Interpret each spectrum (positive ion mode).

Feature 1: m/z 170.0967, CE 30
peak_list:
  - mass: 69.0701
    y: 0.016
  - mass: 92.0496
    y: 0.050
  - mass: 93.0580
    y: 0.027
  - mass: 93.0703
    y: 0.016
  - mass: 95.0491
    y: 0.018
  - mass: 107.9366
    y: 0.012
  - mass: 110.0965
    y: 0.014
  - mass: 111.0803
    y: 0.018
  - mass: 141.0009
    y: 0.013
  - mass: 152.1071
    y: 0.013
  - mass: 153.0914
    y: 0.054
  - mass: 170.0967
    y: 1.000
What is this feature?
The ion is C12H12N+. It comes off at 14 s.

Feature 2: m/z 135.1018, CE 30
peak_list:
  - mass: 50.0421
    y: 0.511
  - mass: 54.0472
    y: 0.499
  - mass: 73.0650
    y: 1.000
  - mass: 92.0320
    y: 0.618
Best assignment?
Likely formula C6H14O3 ([M+H]+, ion C6H15O3+). Estimated probability 0.80. It comes off at 14 s.
Peaks: 73.0650 C4H9O+ loss of C2H6O2
Candidates for C6H14O3 [M+H]+, with the chance of each: 2-(2-Ethoxyethoxy)ethanol, CCOCCOCCO (39%) | not listed (61%)

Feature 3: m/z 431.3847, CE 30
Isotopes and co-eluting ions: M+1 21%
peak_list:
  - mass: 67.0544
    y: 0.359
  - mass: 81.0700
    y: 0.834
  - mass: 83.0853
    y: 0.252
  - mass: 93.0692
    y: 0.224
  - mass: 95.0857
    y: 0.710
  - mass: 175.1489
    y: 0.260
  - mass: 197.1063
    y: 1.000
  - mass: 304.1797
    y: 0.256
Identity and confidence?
Low-mass fragments fit 95.0857 C7H11+, 83.0853 C6H11+, 81.0700 C6H9+, 67.0544 C5H7+. It comes off at 14 s.

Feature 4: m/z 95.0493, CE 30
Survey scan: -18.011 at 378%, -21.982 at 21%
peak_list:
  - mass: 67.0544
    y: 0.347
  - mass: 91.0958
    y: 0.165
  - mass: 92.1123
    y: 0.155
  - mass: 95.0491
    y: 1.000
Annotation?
Ion formula probably C6H7O+. Estimated probability 0.82. It comes off at 15 s.
Peaks: 67.0544 C5H7+ loss of CO | 95.0491 precursor

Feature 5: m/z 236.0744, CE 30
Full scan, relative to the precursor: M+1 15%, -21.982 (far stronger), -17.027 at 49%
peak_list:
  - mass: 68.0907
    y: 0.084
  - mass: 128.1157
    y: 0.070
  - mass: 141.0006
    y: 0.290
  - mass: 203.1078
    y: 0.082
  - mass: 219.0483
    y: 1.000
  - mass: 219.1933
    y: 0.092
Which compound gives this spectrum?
Ion formula probably C12H14NO2S+. Estimated probability 0.54. It comes off at 17 s.
Peaks: 141.0006 C6H5O2S+ loss of C6H9N | 219.0483 C12H11O2S+ loss of NH3

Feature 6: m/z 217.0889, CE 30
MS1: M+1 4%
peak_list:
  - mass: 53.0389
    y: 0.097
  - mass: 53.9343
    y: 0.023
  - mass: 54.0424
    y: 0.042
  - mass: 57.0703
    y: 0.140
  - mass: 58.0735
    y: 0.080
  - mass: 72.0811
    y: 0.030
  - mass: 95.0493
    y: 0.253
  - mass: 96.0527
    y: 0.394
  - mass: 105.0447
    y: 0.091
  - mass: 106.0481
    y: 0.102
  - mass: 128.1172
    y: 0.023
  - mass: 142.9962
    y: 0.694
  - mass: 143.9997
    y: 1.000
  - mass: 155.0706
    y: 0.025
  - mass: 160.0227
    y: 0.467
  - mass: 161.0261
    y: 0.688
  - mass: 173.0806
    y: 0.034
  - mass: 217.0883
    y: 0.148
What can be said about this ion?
Reads as magnesium adduct ion (MgC4H16N3O4Na+). Estimated probability 0.55. It comes off at 17 s.

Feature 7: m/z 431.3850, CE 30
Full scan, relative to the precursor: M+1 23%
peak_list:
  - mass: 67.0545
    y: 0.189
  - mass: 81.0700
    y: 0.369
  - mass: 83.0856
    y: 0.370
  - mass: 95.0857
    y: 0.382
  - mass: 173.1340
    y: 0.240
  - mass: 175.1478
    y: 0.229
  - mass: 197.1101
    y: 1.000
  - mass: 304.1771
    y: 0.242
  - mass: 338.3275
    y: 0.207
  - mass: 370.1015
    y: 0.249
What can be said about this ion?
Low-mass fragments fit 95.0857 C7H11+, 83.0856 C6H11+, 81.0700 C6H9+, 67.0545 C5H7+. It comes off at 18 s.

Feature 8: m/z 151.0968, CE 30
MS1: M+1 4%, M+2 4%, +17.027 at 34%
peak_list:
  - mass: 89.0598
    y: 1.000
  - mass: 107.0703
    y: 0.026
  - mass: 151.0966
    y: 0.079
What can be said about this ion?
Likely formula C6H14O4 ([M+H]+, ion C6H15O4+). Estimated probability 0.77. It comes off at 18 s.
Peaks: 89.0598 C4H9O2+ loss of C2H6O2 | 151.0966 precursor
Candidates for C6H14O4 [M+H]+, with the chance of each: Triethylene glycol, OCCOCCOCCO (41%) | not listed (59%)

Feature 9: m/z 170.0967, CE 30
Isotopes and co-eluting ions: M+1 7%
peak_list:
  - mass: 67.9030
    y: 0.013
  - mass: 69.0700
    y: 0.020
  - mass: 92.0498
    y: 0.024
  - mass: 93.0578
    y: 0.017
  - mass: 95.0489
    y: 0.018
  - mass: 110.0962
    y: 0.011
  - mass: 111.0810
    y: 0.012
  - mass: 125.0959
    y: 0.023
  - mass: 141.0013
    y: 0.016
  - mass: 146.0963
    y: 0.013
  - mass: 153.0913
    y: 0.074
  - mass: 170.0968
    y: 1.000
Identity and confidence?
The ion is C12H12N+. It comes off at 18 s.

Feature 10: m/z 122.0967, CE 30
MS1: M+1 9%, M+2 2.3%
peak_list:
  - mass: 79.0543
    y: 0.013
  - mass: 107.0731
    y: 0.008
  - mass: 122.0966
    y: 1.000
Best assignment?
Likely formula C8H11N ([M+H]+, ion C8H12N+). A better scan would help confirm this. Estimated probability 0.71. It comes off at 19 s.
Peaks: 79.0543 C6H7+ loss of C2H5N | 107.0731 C7H9N+• | 122.0966 precursor
Candidates for C8H11N [M+H]+, with the chance of each: 2,4,6-Trimethylpyridine, Cc1cc(C)nc(C)c1 (37%) | 2,6-Xylidine, Cc1cccc(C)c1N (7%) | 1,4-dimethylazepine, CC1=CC=CN(C)C=C1 (3%) | not listed (53%)

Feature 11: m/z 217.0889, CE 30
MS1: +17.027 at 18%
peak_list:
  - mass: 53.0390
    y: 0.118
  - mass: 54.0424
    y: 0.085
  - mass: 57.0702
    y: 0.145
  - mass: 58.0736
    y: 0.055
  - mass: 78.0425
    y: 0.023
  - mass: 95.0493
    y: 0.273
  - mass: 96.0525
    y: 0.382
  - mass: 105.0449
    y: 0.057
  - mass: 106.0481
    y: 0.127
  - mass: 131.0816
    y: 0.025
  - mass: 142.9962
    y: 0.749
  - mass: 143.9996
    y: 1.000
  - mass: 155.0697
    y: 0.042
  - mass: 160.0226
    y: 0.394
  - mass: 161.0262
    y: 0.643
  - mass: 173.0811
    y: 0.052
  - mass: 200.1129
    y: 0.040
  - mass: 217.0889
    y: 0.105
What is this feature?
Reads as magnesium adduct ion (MgC4H16N3O4Na+). Estimated probability 0.55. It comes off at 20 s.

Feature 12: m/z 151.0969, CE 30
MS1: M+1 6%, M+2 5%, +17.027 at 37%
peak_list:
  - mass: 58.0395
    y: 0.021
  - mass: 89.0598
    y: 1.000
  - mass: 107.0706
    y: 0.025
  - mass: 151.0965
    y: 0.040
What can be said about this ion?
Likely formula C6H14O4 ([M+H]+, ion C6H15O4+). Estimated probability 0.77. It comes off at 21 s.
Peaks: 89.0598 C4H9O2+ loss of C2H6O2 | 151.0965 precursor
Candidates for C6H14O4 [M+H]+, with the chance of each: Triethylene glycol, OCCOCCOCCO (41%) | not listed (59%)

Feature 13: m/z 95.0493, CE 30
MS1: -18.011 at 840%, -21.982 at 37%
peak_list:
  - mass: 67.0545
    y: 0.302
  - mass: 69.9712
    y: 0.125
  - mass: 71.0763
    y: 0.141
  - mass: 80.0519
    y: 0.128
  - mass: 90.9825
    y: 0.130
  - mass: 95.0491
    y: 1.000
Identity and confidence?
The ion is C6H7O+. A better scan would help confirm this. It comes off at 23 s.

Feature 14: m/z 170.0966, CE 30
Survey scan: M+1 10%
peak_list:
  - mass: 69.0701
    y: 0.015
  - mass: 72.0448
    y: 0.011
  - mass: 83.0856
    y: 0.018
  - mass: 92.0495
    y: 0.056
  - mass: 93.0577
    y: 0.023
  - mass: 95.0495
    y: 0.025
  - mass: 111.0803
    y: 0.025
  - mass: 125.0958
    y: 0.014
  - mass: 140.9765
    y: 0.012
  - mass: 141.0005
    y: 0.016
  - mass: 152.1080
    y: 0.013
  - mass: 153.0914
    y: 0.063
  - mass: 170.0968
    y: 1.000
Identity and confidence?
The ion is C12H12N+. It comes off at 23 s.

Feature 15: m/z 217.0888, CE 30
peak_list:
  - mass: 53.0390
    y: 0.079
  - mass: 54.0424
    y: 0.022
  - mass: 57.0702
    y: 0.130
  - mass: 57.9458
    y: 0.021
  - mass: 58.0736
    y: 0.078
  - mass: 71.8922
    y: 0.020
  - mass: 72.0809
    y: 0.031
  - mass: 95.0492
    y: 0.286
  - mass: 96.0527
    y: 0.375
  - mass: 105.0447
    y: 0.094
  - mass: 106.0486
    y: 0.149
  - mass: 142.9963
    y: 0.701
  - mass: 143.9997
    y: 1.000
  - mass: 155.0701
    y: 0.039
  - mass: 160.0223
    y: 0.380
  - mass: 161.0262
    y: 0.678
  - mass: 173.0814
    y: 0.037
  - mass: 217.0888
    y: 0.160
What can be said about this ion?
Reads as magnesium adduct ion (MgC4H16N3O4Na+). Estimated probability 0.55. It comes off at 23 s.

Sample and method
Organism or sample type: Homo sapiens
Acquired on: Thermo Q Exactive Plus Orbitrap
Material: jejunum lumen supernatant
Time: time point 20
Method: HILIC, positive mode
Sample metadata: factor: Time point 20
Dataset: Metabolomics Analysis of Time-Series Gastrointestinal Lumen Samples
